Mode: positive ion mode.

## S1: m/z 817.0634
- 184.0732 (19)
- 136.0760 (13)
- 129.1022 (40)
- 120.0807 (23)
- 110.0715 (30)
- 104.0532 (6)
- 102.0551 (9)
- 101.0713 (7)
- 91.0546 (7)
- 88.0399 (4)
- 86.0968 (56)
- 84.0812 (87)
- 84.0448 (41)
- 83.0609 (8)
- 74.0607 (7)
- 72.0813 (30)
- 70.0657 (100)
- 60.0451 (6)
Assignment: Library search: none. No formula scored well. Small ions: 136.0760 C8H10NO+, 120.0807 C8H10N+, 110.0715 C5H8N3+, 102.0551 C4H8NO2+, 101.0713 C4H9N2O+, 91.0546 C7H7+, 86.0968 C5H12N+, 84.0812 C5H10N+, 84.0448 C4H6NO+, 83.0609 C4H7N2+, 74.0607 C3H8NO+, 72.0813 C4H10N+, 70.0657 C4H8N+, 60.0451 C2H6NO+. Commonly read as 120.0807 (phenylalanine immonium), 110.0715 (histidine immonium), 84.0812 (lysine or pipecolate immonium), though other structures fit. Elutes at 368 s.

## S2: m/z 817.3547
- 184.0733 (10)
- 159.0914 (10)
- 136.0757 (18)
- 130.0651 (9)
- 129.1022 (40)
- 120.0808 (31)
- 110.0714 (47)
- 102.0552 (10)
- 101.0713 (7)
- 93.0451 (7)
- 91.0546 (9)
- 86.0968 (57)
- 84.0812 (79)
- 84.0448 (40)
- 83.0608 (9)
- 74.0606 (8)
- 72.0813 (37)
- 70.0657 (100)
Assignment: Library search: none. No formula scored well. Small ions: 159.0914 C10H11N2+, 130.0651 C9H8N+, 120.0808 C8H10N+, 110.0714 C5H8N3+, 102.0552 C4H8NO2+, 101.0713 C4H9N2O+, 93.0451 C5H5N2+, 91.0546 C7H7+, 86.0968 C5H12N+, 84.0812 C5H10N+, 84.0448 C4H6NO+, 83.0608 C4H7N2+, 74.0606 C3H8NO+, 72.0813 C4H10N+, 70.0657 C4H8N+. Commonly read as 120.0808 (phenylalanine immonium), 110.0714 (histidine immonium), 84.0812 (lysine or pipecolate immonium), though other structures fit. Elutes at 361 s.

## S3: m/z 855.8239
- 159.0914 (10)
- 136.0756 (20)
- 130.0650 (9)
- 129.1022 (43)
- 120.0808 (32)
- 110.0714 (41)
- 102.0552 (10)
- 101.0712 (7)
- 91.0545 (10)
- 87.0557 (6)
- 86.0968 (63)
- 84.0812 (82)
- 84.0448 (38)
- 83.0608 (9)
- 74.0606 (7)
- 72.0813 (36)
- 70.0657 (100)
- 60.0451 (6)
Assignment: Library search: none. No formula scored well. Small ions: 159.0914 C10H11N2+, 130.0650 C9H8N+, 120.0808 C8H10N+, 110.0714 C5H8N3+, 102.0552 C4H8NO2+, 101.0712 C4H9N2O+, 91.0545 C7H7+, 87.0557 C3H7N2O+, 86.0968 C5H12N+, 84.0812 C5H10N+, 84.0448 C4H6NO+, 83.0608 C4H7N2+, 74.0606 C3H8NO+, 72.0813 C4H10N+, 70.0657 C4H8N+, 60.0451 C2H6NO+. Commonly read as 120.0808 (phenylalanine immonium), 110.0714 (histidine immonium), 86.0968 (leucine or isoleucine immonium), though other structures fit. Elutes at 358 s.

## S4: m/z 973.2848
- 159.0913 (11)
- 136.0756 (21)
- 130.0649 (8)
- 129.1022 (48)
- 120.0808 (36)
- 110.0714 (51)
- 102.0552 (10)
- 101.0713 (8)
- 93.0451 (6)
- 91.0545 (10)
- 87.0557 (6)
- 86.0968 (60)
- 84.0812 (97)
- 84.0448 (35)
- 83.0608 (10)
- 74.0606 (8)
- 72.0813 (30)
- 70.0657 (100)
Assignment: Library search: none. No formula scored well. Small ions: 159.0913 C10H11N2+, 130.0649 C9H8N+, 120.0808 C8H10N+, 110.0714 C5H8N3+, 102.0552 C4H8NO2+, 101.0713 C4H9N2O+, 93.0451 C5H5N2+, 91.0545 C7H7+, 87.0557 C3H7N2O+, 86.0968 C5H12N+, 84.0812 C5H10N+, 84.0448 C4H6NO+, 83.0608 C4H7N2+, 74.0606 C3H8NO+, 72.0813 C4H10N+, 70.0657 C4H8N+. Commonly read as 120.0808 (phenylalanine immonium), 110.0714 (histidine immonium), 86.0968 (leucine or isoleucine immonium), though other structures fit. Elutes at 356 s.

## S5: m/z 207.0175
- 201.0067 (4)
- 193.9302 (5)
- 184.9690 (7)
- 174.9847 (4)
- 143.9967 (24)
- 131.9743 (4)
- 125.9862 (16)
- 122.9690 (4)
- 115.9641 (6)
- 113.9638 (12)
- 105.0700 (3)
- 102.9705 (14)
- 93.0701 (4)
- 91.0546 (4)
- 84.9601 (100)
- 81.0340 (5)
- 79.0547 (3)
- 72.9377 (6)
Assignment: Reads as inorganic or metal-containing ion. Elutes at 376 s.

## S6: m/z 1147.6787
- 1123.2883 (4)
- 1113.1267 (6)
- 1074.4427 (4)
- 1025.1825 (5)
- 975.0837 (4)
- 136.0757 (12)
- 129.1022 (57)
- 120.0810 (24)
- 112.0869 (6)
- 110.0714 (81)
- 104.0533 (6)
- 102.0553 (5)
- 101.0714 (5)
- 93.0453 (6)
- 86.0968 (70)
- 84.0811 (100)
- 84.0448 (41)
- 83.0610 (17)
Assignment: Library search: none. No formula scored well. Small ions: 120.0810 C8H10N+, 112.0869 C5H10N3+, 110.0714 C5H8N3+, 102.0553 C4H8NO2+, 101.0714 C4H9N2O+, 93.0453 C5H5N2+, 86.0968 C5H12N+, 84.0811 C5H10N+, 84.0448 C4H6NO+, 83.0610 C4H7N2+. Commonly read as 120.0810 (phenylalanine immonium), 110.0714 (histidine immonium), 86.0968 (leucine or isoleucine immonium), though other structures fit. Elutes at 369 s.

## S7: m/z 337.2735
- 337.2728 (39) = C21H37O3+ (precursor)
- 315.8851 (39)
- 292.9033 (28)
- 121.1013 (32) = C9H13+
- 109.1013 (31) = C8H13+
- 107.0858 (44) = C8H11+
- 97.1016 (47) = C7H13+
- 95.0857 (88) = C7H11+
- 93.0701 (39) = C7H9+
- 91.0546 (27) = C7H7+
- 84.9601 (37)
- 83.0859 (55) = C6H11+
- 81.0703 (100) = C6H9+
- 79.0548 (37) = C6H7+
- 69.0704 (82) = C5H9+
- 67.0549 (73) = C5H7+
- 57.0706 (33) = C4H9+
- 55.0549 (74) = C4H7+
Assignment: Tentatively the lipid MG 18:2 (C21H38O4, [M+H-H2O]+). Elutes at 388 s.

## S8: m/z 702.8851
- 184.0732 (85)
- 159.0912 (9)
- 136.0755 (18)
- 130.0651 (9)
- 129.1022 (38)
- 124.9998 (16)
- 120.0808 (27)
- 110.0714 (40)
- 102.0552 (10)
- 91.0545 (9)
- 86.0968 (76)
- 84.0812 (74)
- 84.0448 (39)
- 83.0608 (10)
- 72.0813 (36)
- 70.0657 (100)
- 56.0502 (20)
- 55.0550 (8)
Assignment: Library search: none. No formula scored well. Small ions: 159.0912 C10H11N2+, 130.0651 C9H8N+, 120.0808 C8H10N+, 110.0714 C5H8N3+, 102.0552 C4H8NO2+, 91.0545 C7H7+, 86.0968 C5H12N+, 84.0812 C5H10N+, 84.0448 C4H6NO+, 83.0608 C4H7N2+, 72.0813 C4H10N+, 70.0657 C4H8N+, 56.0502 C3H6N+, 55.0550 C4H7+. Commonly read as 120.0808 (phenylalanine immonium), 110.0714 (histidine immonium), 84.0812 (lysine or pipecolate immonium), though other structures fit. Elutes at 360 s.

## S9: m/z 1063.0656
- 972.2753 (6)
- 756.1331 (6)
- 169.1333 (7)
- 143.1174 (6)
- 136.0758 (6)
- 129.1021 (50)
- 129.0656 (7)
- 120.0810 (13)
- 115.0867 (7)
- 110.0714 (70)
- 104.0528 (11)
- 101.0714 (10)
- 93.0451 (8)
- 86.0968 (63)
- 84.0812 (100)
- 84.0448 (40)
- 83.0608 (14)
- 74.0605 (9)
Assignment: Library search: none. No formula scored well. Small ions: 129.0656 C5H9N2O2+, 120.0810 C8H10N+, 115.0867 C5H11N2O+, 110.0714 C5H8N3+, 101.0714 C4H9N2O+, 93.0451 C5H5N2+, 86.0968 C5H12N+, 84.0812 C5H10N+, 84.0448 C4H6NO+, 83.0608 C4H7N2+, 74.0605 C3H8NO+. Commonly read as 110.0714 (histidine immonium), 86.0968 (leucine or isoleucine immonium), 84.0812 (lysine or pipecolate immonium), though other structures fit. Elutes at 370 s.

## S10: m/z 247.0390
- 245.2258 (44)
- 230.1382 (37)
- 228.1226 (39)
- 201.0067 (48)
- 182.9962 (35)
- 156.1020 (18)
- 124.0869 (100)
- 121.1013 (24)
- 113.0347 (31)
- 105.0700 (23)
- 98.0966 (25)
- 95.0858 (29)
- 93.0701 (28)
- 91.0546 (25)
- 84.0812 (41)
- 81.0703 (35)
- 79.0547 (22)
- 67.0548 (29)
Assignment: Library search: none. No formula scored well. Small ions: 113.0347 C4H5N2O2+, 95.0858 C7H11+, 93.0701 C7H9+, 91.0546 C7H7+, 84.0812 C5H10N+, 81.0703 C6H9+, 79.0547 C6H7+, 67.0548 C5H7+. Commonly read as 91.0546 (benzyl or tropylium), 84.0812 (lysine or pipecolate immonium), though other structures fit. Elutes at 360 s.

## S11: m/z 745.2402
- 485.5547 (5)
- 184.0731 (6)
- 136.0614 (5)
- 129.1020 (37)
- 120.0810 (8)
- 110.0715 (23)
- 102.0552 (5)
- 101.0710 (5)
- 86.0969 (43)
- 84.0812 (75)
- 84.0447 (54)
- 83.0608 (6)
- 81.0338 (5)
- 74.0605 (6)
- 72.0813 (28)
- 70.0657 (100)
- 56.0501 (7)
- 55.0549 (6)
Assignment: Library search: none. Formula candidates: C30H41N4O18+, score 0.12. Small ions: 120.0810 C8H10N+, 110.0715 C5H8N3+, 102.0552 C4H8NO2+, 86.0969 C5H12N+, 84.0812 C5H10N+, 84.0447 C4H6NO+, 83.0608 C4H7N2+, 81.0338 C5H5O+, 74.0605 C3H8NO+, 72.0813 C4H10N+, 70.0657 C4H8N+, 56.0501 C3H6N+, 55.0549 C4H7+. Commonly read as 110.0715 (histidine immonium), 84.0812 (lysine or pipecolate immonium), 84.0447 (glutamate or glutamine fragment), though other structures fit. Elutes at 371 s.

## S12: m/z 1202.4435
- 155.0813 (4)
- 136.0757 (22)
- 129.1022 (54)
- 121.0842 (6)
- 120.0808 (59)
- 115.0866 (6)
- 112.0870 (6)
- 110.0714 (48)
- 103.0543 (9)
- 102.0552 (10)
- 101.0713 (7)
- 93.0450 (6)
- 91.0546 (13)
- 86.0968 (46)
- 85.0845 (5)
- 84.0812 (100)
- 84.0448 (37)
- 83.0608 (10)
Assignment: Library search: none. No formula scored well. Small ions: 120.0808 C8H10N+, 115.0866 C5H11N2O+, 112.0870 C5H10N3+, 110.0714 C5H8N3+, 103.0543 C8H7+, 102.0552 C4H8NO2+, 101.0713 C4H9N2O+, 93.0450 C5H5N2+, 91.0546 C7H7+, 86.0968 C5H12N+, 84.0812 C5H10N+, 84.0448 C4H6NO+, 83.0608 C4H7N2+. Commonly read as 120.0808 (phenylalanine immonium), 110.0714 (histidine immonium), 86.0968 (leucine or isoleucine immonium), though other structures fit. Elutes at 362 s.

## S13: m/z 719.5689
- 577.5138 (1)
- 185.0768 (5)
- 184.0732 (100) = C5H15NO4P+
- 129.1022 (2)
- 124.9998 (21) = C2H6O4P+
- 110.0714 (1)
- 104.1072 (3)
- 98.9845 (3)
- 87.1001 (2)
- 86.0968 (31) = C5H12N+
- 84.0812 (4)
- 84.0448 (2)
- 72.0813 (2)
- 71.0735 (3)
- 70.0657 (4) = C4H8N+
- 60.0814 (6) = C3H10N+
- 60.0451 (1)
- 56.0502 (1)
Assignment: C39H80N2O7P+; most likely C39H79N2O7P as [M+H]+. No structure assigned. Elutes at 347 s.

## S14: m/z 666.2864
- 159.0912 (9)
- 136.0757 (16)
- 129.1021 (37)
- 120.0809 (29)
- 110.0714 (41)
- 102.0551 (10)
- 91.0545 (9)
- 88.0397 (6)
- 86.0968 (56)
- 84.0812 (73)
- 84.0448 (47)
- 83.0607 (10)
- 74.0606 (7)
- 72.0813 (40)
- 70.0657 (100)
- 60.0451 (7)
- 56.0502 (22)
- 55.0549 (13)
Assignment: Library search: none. No formula scored well. Small ions: 159.0912 C10H11N2+, 120.0809 C8H10N+, 110.0714 C5H8N3+, 102.0551 C4H8NO2+, 91.0545 C7H7+, 88.0397 C3H6NO2+, 86.0968 C5H12N+, 84.0812 C5H10N+, 84.0448 C4H6NO+, 83.0607 C4H7N2+, 74.0606 C3H8NO+, 72.0813 C4H10N+, 70.0657 C4H8N+, 60.0451 C2H6NO+, 56.0502 C3H6N+, 55.0549 C4H7+. Commonly read as 120.0809 (phenylalanine immonium), 110.0714 (histidine immonium), 86.0968 (leucine or isoleucine immonium), though other structures fit. Elutes at 361 s.

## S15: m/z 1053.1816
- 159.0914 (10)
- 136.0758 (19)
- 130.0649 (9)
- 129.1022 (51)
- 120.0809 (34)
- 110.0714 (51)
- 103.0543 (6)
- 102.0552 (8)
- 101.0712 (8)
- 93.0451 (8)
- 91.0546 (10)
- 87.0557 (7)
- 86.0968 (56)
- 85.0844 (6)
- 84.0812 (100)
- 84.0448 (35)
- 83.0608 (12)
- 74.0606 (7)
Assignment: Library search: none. No formula scored well. Small ions: 159.0914 C10H11N2+, 130.0649 C9H8N+, 120.0809 C8H10N+, 110.0714 C5H8N3+, 103.0543 C8H7+, 102.0552 C4H8NO2+, 101.0712 C4H9N2O+, 93.0451 C5H5N2+, 91.0546 C7H7+, 87.0557 C3H7N2O+, 86.0968 C5H12N+, 84.0812 C5H10N+, 84.0448 C4H6NO+, 83.0608 C4H7N2+, 74.0606 C3H8NO+. Commonly read as 120.0809 (phenylalanine immonium), 110.0714 (histidine immonium), 86.0968 (leucine or isoleucine immonium), though other structures fit. Elutes at 359 s.

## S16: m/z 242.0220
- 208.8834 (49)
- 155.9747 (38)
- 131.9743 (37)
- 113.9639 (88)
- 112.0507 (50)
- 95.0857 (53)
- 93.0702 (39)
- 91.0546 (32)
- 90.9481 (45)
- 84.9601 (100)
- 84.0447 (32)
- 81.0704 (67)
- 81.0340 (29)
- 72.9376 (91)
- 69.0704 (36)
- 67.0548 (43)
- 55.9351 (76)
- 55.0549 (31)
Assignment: Reads as inorganic or metal-containing ion. A better scan would help confirm this. Elutes at 372 s.

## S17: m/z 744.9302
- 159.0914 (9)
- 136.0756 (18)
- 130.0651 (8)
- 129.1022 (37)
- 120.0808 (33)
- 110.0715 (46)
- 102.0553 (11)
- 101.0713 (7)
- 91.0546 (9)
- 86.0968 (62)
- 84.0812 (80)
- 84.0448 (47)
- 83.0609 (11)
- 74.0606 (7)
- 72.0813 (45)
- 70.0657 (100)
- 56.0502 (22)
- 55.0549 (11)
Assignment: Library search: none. No formula scored well. Small ions: 159.0914 C10H11N2+, 130.0651 C9H8N+, 120.0808 C8H10N+, 110.0715 C5H8N3+, 102.0553 C4H8NO2+, 101.0713 C4H9N2O+, 91.0546 C7H7+, 86.0968 C5H12N+, 84.0812 C5H10N+, 84.0448 C4H6NO+, 83.0609 C4H7N2+, 74.0606 C3H8NO+, 72.0813 C4H10N+, 70.0657 C4H8N+, 56.0502 C3H6N+, 55.0549 C4H7+. Commonly read as 120.0808 (phenylalanine immonium), 110.0715 (histidine immonium), 84.0812 (lysine or pipecolate immonium), though other structures fit. Elutes at 363 s.

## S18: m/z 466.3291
- 466.3285 (70) = C23H49NO6P+ (precursor)
- 448.3197 (38) = C23H47NO5P+ (loss of H2O)
- 312.3251 (49) = C20H42NO+
- 294.3152 (100) = C20H40N+
- 184.0731 (47) = C5H15NO4P+
- 155.0102 (23) = C3H8O5P+
- 113.0001 (19) = CH6O4P+
- 98.9846 (30) = H4O4P+
- 95.0859 (20) = C7H11+
- 86.0969 (42) = C5H12N+
- 84.0813 (56) = C5H10N+
- 81.0704 (27) = C6H9+
- 71.0860 (30) = C5H11+
- 70.0657 (35) = C4H8N+
- 69.0705 (27) = C5H9+
- 67.0548 (26) = C5H7+
- 57.0706 (43) = C4H9+
- 55.0549 (23) = C4H7+
Assignment: Likely the lipid LPE O-18:1 (C23H48NO6P, [M+H]+). Elutes at 347 s.

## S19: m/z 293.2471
- 293.2467 (19) = C19H33O2+ (precursor)
- 263.2361 (39) = C18H31O+ (loss of CH2O)
- 245.2256 (39) = C18H29+ (loss of CH4O2)
- 133.1011 (17) = C10H13+
- 123.1168 (26) = C9H15+
- 121.1012 (20) = C9H13+
- 109.1013 (45) = C8H13+
- 107.0857 (19) = C8H11+
- 97.1014 (29) = C7H13+
- 95.0858 (88) = C7H11+
- 93.0702 (24) = C7H9+
- 91.0545 (16) = C7H7+
- 83.0859 (36) = C6H11+
- 81.0703 (100) = C6H9+
- 79.0546 (19) = C6H7+
- 69.0704 (51) = C5H9+
- 67.0548 (74) = C5H7+
- 55.0549 (32) = C4H7+
Assignment: Tentatively the lipid FA 18:3 methyl ester (C19H32O2, [M+H]+). Elutes at 388 s.

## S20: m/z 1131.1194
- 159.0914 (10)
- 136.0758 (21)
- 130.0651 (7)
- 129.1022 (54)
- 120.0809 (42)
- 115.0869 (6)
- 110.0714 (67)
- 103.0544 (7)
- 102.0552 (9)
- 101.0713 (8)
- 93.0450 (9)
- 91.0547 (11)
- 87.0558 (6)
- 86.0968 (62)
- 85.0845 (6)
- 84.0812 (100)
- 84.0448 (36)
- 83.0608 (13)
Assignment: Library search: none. No formula scored well. Small ions: 159.0914 C10H11N2+, 130.0651 C9H8N+, 120.0809 C8H10N+, 115.0869 C5H11N2O+, 110.0714 C5H8N3+, 103.0544 C8H7+, 102.0552 C4H8NO2+, 101.0713 C4H9N2O+, 93.0450 C5H5N2+, 91.0547 C7H7+, 87.0558 C3H7N2O+, 86.0968 C5H12N+, 84.0812 C5H10N+, 84.0448 C4H6NO+, 83.0608 C4H7N2+. Commonly read as 120.0809 (phenylalanine immonium), 110.0714 (histidine immonium), 86.0968 (leucine or isoleucine immonium), though other structures fit. Elutes at 360 s.

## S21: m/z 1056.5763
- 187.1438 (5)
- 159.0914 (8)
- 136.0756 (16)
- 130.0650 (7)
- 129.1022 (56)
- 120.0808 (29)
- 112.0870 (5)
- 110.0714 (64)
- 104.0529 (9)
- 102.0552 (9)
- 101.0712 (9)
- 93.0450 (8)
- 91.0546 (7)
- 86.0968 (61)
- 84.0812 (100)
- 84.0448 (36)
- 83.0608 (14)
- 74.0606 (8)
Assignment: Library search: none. No formula scored well. Small ions: 159.0914 C10H11N2+, 130.0650 C9H8N+, 120.0808 C8H10N+, 112.0870 C5H10N3+, 110.0714 C5H8N3+, 102.0552 C4H8NO2+, 101.0712 C4H9N2O+, 93.0450 C5H5N2+, 91.0546 C7H7+, 86.0968 C5H12N+, 84.0812 C5H10N+, 84.0448 C4H6NO+, 83.0608 C4H7N2+, 74.0606 C3H8NO+. Commonly read as 120.0808 (phenylalanine immonium), 110.0714 (histidine immonium), 86.0968 (leucine or isoleucine immonium), though other structures fit. Elutes at 358 s.

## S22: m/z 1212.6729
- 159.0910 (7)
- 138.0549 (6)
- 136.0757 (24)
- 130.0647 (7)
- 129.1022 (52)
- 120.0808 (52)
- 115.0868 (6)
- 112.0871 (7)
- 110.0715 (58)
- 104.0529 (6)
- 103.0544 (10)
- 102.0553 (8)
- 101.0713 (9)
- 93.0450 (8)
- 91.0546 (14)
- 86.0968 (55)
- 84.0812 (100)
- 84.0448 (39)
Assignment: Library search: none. No formula scored well. Small ions: 130.0647 C9H8N+, 120.0808 C8H10N+, 115.0868 C5H11N2O+, 112.0871 C5H10N3+, 110.0715 C5H8N3+, 103.0544 C8H7+, 102.0553 C4H8NO2+, 101.0713 C4H9N2O+, 93.0450 C5H5N2+, 91.0546 C7H7+, 86.0968 C5H12N+, 84.0812 C5H10N+, 84.0448 C4H6NO+. Commonly read as 120.0808 (phenylalanine immonium), 110.0715 (histidine immonium), 84.0812 (lysine or pipecolate immonium), though other structures fit. Elutes at 357 s.

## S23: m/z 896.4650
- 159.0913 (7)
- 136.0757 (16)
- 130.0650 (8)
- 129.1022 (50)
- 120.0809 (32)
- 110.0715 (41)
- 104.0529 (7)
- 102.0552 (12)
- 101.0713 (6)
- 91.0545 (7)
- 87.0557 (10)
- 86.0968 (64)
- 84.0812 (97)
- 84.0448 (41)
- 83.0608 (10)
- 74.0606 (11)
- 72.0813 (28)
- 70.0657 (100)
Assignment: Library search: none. No formula scored well. Small ions: 159.0913 C10H11N2+, 130.0650 C9H8N+, 120.0809 C8H10N+, 110.0715 C5H8N3+, 102.0552 C4H8NO2+, 101.0713 C4H9N2O+, 91.0545 C7H7+, 87.0557 C3H7N2O+, 86.0968 C5H12N+, 84.0812 C5H10N+, 84.0448 C4H6NO+, 83.0608 C4H7N2+, 74.0606 C3H8NO+, 72.0813 C4H10N+, 70.0657 C4H8N+. Commonly read as 120.0809 (phenylalanine immonium), 110.0715 (histidine immonium), 86.0968 (leucine or isoleucine immonium), though other structures fit. Elutes at 363 s.

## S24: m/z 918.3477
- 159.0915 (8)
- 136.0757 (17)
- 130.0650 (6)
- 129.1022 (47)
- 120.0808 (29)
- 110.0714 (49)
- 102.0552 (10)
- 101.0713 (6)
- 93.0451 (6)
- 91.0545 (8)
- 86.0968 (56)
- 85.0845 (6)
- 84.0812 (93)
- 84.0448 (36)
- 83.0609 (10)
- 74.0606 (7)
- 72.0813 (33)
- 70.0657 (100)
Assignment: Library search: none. No formula scored well. Small ions: 159.0915 C10H11N2+, 130.0650 C9H8N+, 120.0808 C8H10N+, 110.0714 C5H8N3+, 102.0552 C4H8NO2+, 101.0713 C4H9N2O+, 93.0451 C5H5N2+, 91.0545 C7H7+, 86.0968 C5H12N+, 84.0812 C5H10N+, 84.0448 C4H6NO+, 83.0609 C4H7N2+, 74.0606 C3H8NO+, 72.0813 C4H10N+, 70.0657 C4H8N+. Commonly read as 120.0808 (phenylalanine immonium), 110.0714 (histidine immonium), 86.0968 (leucine or isoleucine immonium), though other structures fit. Elutes at 363 s.

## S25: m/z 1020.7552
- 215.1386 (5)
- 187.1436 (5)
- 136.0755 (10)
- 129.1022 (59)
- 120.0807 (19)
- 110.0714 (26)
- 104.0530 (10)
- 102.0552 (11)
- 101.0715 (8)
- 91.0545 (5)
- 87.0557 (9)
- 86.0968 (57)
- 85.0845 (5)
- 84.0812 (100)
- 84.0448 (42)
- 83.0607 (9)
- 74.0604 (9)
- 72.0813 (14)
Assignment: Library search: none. No formula scored well. Small ions: 120.0807 C8H10N+, 110.0714 C5H8N3+, 102.0552 C4H8NO2+, 101.0715 C4H9N2O+, 91.0545 C7H7+, 87.0557 C3H7N2O+, 86.0968 C5H12N+, 84.0812 C5H10N+, 84.0448 C4H6NO+, 83.0607 C4H7N2+, 74.0604 C3H8NO+, 72.0813 C4H10N+. Commonly read as 120.0807 (phenylalanine immonium), 110.0714 (histidine immonium), 86.0968 (leucine or isoleucine immonium), though other structures fit. Elutes at 369 s.

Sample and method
Organism or sample type: Mus musculus
Instrument: Q Exactive Plus
Time: 17 days after infection
Strain: C3H/HeJ
Material: oesophagus
Treatment: infected, vehicle (water)
Method: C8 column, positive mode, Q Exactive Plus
Health: acute Chagas disease
Project: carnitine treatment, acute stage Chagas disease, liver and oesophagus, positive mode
